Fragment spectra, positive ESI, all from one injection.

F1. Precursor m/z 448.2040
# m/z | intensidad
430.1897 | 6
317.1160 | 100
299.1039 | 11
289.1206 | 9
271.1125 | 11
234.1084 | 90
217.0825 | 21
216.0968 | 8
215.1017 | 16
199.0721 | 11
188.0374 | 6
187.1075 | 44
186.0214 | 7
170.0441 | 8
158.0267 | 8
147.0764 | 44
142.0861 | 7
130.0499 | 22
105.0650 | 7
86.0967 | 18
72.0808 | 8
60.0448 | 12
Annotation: C17H30N5O9+; most likely C17H29N5O9 as [M+H]+. No structure assigned. Confidence 0.99. RT 1.9 min. Collision energy 32.
Chance of each structure for C17H29N5O9 [M+H]+: 21% CC(C)C(NC(=O)C(N)CC(=O)O)C(=O)NC(CO)C(=O)NC(CCC(N)=O)C(=O)O (in silico); 79% something else

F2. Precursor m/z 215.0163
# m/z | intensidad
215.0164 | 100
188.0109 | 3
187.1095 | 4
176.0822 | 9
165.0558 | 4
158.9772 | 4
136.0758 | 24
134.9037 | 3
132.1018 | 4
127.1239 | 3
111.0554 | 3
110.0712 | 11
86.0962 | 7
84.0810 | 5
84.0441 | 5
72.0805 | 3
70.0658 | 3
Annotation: No confident formula. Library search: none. RT 1.9 min. Collision energy 32.

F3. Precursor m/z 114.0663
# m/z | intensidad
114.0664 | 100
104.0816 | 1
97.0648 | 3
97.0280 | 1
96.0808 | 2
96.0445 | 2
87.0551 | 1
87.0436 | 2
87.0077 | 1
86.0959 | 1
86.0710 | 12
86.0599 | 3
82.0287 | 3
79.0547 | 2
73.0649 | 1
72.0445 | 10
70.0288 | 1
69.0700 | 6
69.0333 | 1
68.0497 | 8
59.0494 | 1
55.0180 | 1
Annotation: Precursor loses HCN to 87.0551, CO to 86.0710. [M+H]+ of C4H7N3O; probably Creatinine, CN1CC(=O)NC1=N or a near isomer. RT 1.9 min. Collision energy 32.

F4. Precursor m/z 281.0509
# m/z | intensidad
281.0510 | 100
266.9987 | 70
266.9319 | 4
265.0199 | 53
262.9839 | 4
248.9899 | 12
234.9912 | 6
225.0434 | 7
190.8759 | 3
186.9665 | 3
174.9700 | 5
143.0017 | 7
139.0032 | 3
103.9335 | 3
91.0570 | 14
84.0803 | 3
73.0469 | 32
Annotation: Likely siloxane background ion. Confidence 0.95. RT 1.9 min. Collision energy 32.

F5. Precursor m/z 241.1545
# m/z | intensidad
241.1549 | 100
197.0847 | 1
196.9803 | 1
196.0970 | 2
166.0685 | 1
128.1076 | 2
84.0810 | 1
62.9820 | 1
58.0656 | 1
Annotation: Precursor loses C2H7N to 196.0970. Composition C12H21N2O3+; not identified further. A better scan would help confirm this. Confidence 0.96. RT 1.9 min. Collision energy 32.

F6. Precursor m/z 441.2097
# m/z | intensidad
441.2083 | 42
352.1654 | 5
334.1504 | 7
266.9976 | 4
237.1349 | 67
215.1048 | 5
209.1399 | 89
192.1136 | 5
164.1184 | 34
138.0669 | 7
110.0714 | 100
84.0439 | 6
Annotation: By mass alone: 164.1184 C9H14N3+, 110.0714 C5H8N3+, 84.0439 C4H6NO+. Commonly read as 110.0714 (histidine immonium), though other structures fit. No confident formula. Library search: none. RT 1.9 min. Collision energy 32.

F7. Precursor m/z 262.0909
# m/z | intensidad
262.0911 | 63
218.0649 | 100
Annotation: [M+Na]+ of C9H13N5O3, probably Dihydrobiopterin, CC(O)C(O)C1=Nc2c([nH]c(N)nc2=O)NC1. This ion alone may not settle the call. Confidence 0.83. RT 1.9 min. Collision energy 32.

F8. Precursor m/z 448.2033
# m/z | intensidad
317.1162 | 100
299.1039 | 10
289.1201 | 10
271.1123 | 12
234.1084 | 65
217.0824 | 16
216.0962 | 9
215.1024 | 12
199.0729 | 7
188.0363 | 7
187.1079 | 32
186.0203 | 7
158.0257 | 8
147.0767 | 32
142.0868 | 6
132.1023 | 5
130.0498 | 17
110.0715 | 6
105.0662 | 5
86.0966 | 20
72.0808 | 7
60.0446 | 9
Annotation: C17H30N5O9+; most likely C17H29N5O9 as [M+H]+. No structure assigned. Class: Polypeptides. Confidence 0.99. RT 1.9 min. Collision energy 32.
Chance of each structure for C17H29N5O9 [M+H]+: 21% CC(C)C(NC(=O)C(N)CC(=O)O)C(=O)NC(CO)C(=O)NC(CCC(N)=O)C(=O)O (in silico); 79% something else

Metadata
Mass spectrometer: Thermo Q Exactive HF-X Orbitrap
Run type: pooled QC
Sample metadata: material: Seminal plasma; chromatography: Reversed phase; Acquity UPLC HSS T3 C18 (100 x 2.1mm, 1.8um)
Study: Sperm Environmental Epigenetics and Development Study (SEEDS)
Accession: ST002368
